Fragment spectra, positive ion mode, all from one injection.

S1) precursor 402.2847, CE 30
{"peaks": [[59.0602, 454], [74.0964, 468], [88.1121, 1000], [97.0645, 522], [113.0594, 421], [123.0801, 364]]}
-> Ion formula probably C21H40NO6+. This scan alone may not settle the call. (p = 0.88) The spectrum may be mixed. Retention 29.5 min.
Fragment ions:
  123.0801: C8H11O+
  113.0594: C6H9O2+
  97.0645: C6H9O+
  88.1121: C5H14N+
  74.0964: C4H12N+

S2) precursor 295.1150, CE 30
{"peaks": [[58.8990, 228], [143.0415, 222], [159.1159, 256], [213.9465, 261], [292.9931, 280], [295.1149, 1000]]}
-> Ion formula C13H20NaO6+; adduct and structure open. Another ion of the same compound would help confirm this. The spectrum may be mixed. Retention 29.5 min.

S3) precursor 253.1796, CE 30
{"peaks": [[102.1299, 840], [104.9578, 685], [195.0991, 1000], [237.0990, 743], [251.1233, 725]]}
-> Ion formula C15H25O3+; adduct and structure open. This scan alone may not settle the call. Much of the strong signal is not assigned to this ion. The spectrum may be mixed. Retention 29.5 min.

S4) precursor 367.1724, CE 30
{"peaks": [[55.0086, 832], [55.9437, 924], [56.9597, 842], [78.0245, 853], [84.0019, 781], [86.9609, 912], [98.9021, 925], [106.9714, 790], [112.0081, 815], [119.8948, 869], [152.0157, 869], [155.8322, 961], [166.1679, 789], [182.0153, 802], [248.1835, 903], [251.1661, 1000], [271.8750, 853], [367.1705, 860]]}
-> Ion formula C17H28NaO7+; adduct and structure open. Another ion of the same compound would help confirm this. Much of the strong signal is not assigned to this ion. The spectrum may be mixed. Retention 29.5 min.

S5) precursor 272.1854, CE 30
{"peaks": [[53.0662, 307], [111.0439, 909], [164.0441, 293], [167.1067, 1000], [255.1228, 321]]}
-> Ion formula probably C14H26NO4+. (p = 0.77) The spectrum may be mixed. Retention 29.5 min.
Fragment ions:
  167.1067: C10H15O2+
  111.0439: C6H7O2+

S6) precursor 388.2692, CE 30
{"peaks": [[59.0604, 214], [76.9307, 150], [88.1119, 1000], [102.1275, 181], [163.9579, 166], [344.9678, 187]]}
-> Ion formula probably C20H38NO6+. This scan alone may not settle the call. (p = 0.77) The spectrum may be mixed. Retention 29.5 min.
Fragment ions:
  102.1275: C6H16N+
  88.1119: C5H14N+

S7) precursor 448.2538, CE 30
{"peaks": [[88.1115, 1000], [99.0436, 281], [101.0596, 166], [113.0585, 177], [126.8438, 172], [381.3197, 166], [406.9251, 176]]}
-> Ion formula probably C21H38NO9+. (p = 0.57) The spectrum may be mixed. Retention 29.5 min.
Fragment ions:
  113.0585: C6H9O2+
  101.0596: C5H9O2+
  99.0436: C5H7O2+
  88.1115: C5H14N+

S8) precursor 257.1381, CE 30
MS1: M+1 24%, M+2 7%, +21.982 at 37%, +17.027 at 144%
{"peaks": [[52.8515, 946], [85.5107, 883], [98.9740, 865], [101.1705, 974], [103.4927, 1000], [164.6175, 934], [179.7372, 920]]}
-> Ion formula probably C13H21O5+. Another ion of the same compound would help confirm this. Much of the strong signal is not assigned to this ion. Retention 29.5 min.

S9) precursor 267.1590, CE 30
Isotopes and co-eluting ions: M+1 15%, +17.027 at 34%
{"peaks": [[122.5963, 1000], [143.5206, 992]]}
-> Ion formula C15H23O4+; adduct and structure open. This scan alone may not settle the call. Much of the strong signal is not assigned to this ion. Retention 29.5 min.

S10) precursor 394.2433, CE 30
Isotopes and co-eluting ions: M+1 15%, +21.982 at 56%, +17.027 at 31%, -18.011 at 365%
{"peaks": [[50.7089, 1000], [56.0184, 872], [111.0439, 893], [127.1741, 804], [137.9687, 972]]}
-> Ion formula probably C18H36NO8+. Another ion of the same compound would help confirm this. Much of the strong signal is not assigned to this ion. Retention 29.5 min.

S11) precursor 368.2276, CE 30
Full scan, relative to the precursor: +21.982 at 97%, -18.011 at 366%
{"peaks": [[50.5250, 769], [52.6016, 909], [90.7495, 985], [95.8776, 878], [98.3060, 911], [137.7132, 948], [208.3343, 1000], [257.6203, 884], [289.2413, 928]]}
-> Ion formula C16H34NO8+; adduct and structure open. Another ion of the same compound would help confirm this. Much of the strong signal is not assigned to this ion. Retention 29.5 min.

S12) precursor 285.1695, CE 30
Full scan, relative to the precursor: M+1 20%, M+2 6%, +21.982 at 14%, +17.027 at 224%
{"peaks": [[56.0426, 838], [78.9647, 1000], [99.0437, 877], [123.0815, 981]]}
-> Ion formula C15H25O5+; adduct and structure open. Another ion of the same compound would help confirm this. Retention 29.5 min.

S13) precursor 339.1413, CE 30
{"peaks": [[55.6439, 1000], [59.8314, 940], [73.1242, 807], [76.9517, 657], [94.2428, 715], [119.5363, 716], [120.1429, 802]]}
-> Ion formula C15H24NaO7+; adduct and structure open. Another ion of the same compound would help confirm this. Much of the strong signal is not assigned to this ion. The spectrum may be mixed. Retention 29.5 min.

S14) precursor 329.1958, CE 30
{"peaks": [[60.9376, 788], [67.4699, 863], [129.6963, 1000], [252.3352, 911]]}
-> Ion formula probably C17H29O6+. Another ion of the same compound would help confirm this. Much of the strong signal is not assigned to this ion. The spectrum may be mixed. Retention 29.5 min.

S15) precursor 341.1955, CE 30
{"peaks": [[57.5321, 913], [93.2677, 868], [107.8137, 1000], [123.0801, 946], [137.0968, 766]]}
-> Ion formula probably C18H29O6+. This scan alone may not settle the call. The spectrum may be mixed. Retention 29.5 min.

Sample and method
Mass spectrometer: Thermo Orbitrap ID-X Tribrid
Study design: Lipidomics of C. elegans comparing wild type, osm-8 null mutants and osm-8; ptr-23 double mutants grown under isotonic conditions. The study asks how skin-expressed osm-8 and ptr-23 alter lysosomal lipids such as BMP.
This injection: method: positive mode lipidomics, C18; run type: pooled QC; chromatography: Reversed phase; Thermo Accucore Vanquish C18+ UHPLC (100 x 2.1mm, 1.5um); material: Worms
Study: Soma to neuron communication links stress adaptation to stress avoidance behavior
